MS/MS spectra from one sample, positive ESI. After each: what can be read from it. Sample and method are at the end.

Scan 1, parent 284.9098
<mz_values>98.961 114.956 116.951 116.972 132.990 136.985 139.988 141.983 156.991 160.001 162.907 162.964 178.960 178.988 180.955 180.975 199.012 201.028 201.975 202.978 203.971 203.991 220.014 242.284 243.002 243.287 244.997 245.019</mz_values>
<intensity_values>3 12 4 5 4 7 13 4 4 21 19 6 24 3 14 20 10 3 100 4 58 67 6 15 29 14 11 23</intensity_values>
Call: Likely inorganic or metal-containing ion. RT 2.9 min.

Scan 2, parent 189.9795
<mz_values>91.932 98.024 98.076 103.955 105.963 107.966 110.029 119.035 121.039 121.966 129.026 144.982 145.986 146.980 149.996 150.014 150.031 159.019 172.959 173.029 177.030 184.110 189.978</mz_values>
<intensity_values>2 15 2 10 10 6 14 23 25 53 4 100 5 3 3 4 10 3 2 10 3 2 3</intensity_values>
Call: Likely inorganic or metal-containing ion. RT 3.3 min.

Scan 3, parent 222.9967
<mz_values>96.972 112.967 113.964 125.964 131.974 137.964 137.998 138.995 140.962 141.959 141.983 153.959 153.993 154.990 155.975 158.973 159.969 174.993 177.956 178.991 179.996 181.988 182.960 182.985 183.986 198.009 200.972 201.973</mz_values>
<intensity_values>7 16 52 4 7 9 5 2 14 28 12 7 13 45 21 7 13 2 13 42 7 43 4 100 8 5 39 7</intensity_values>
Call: Likely inorganic or metal-containing ion. RT 2.9 min.

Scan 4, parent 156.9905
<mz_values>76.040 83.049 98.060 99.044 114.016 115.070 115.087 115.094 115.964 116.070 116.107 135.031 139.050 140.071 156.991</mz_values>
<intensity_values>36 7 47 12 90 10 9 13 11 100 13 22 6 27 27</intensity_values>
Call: No confident formula. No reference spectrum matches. RT 2.9 min.

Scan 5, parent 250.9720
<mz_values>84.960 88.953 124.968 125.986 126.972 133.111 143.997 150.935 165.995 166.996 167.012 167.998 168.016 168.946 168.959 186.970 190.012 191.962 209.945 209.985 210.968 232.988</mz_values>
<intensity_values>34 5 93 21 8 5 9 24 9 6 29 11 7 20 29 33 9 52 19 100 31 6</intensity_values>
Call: Likely inorganic or metal-containing ion. RT 3.3 min.

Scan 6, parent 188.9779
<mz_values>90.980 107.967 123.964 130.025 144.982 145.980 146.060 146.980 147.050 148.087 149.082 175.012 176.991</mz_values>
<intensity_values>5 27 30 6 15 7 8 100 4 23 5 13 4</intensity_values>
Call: Likely inorganic or metal-containing ion. RT 2.9 min.

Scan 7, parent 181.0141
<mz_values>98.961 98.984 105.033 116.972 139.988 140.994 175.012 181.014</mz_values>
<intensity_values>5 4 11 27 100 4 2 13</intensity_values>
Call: Likely inorganic or metal-containing ion. RT 3.0 min.

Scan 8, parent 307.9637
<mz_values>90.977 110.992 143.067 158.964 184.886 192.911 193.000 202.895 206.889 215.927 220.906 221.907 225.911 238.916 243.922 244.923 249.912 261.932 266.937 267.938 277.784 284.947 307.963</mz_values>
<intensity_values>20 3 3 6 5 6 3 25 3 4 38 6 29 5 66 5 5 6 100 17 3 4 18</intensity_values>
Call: Likely inorganic or metal-containing ion. RT 3.1 min.

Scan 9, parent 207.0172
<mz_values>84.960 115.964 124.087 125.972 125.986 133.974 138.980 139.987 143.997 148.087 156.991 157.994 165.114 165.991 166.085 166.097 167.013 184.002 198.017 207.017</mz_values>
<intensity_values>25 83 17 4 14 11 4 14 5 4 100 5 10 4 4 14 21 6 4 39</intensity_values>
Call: No confident formula. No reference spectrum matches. RT 3.0 min.

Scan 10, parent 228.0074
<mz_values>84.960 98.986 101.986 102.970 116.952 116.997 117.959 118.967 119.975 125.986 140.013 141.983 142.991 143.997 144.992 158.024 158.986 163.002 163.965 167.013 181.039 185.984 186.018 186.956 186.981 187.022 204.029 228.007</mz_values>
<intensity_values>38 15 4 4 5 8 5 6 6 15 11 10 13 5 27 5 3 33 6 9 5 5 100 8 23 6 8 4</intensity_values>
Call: Likely inorganic or metal-containing ion. RT 3.2 min.

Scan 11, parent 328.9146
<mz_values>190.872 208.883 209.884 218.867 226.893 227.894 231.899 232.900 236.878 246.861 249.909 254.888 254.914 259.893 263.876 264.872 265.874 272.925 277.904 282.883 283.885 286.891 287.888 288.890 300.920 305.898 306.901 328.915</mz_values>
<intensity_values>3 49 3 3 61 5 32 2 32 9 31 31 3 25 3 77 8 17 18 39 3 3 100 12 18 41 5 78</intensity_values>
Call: Likely inorganic or metal-containing ion. RT 3.4 min.

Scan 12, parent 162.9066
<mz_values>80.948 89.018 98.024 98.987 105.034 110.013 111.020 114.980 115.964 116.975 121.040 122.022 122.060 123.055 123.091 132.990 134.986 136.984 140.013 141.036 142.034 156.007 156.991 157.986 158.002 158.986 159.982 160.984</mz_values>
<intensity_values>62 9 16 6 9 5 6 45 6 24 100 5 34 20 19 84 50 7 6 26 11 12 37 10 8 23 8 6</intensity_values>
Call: No confident formula. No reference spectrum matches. RT 3.0 min.

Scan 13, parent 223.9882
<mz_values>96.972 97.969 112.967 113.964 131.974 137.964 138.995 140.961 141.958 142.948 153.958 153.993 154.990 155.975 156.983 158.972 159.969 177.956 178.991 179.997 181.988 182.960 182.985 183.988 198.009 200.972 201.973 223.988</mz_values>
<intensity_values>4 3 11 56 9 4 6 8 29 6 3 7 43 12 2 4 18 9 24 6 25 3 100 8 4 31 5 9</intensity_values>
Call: Likely inorganic or metal-containing ion. RT 3.1 min.

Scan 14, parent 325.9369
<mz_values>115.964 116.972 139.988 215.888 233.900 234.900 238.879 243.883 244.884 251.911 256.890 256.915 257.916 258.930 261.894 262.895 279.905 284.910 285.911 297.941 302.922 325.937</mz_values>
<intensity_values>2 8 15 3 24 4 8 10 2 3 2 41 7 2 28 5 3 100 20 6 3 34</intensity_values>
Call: Likely inorganic or metal-containing ion. RT 3.0 min.

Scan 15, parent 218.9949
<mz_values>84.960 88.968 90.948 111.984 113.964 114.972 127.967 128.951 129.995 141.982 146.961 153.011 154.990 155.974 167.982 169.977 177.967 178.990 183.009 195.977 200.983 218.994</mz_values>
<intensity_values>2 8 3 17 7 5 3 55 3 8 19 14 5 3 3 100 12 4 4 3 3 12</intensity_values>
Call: Likely inorganic or metal-containing ion. RT 3.4 min.

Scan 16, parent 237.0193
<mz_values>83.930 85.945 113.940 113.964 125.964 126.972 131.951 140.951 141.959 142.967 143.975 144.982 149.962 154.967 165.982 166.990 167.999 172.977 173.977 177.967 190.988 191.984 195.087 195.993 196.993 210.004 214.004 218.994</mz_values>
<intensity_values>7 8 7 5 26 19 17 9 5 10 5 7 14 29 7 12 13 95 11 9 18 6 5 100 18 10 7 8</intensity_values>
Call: Likely inorganic or metal-containing ion. RT 3.5 min.

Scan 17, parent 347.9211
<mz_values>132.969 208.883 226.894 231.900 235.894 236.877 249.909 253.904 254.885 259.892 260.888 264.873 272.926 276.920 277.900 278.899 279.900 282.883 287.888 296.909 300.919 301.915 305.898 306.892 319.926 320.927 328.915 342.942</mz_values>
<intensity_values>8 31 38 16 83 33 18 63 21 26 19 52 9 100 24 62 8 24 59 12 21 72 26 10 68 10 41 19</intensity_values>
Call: Likely inorganic or metal-containing ion. RT 3.5 min.

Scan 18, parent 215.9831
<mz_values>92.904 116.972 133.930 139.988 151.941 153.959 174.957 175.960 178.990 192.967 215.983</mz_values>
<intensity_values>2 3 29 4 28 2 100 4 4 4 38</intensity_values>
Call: Likely inorganic or metal-containing ion. RT 3.0 min.

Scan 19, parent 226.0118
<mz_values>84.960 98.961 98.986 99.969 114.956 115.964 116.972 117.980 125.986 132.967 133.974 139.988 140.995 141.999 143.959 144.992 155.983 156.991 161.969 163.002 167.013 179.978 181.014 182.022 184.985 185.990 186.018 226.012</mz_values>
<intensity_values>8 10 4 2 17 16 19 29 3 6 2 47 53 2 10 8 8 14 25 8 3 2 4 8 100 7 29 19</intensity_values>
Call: Likely inorganic or metal-containing ion. RT 3.1 min.

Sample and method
Instrument: Q Exactive
Run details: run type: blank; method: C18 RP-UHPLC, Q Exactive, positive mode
Tags: Urine, Plasma, metabolomics
Repository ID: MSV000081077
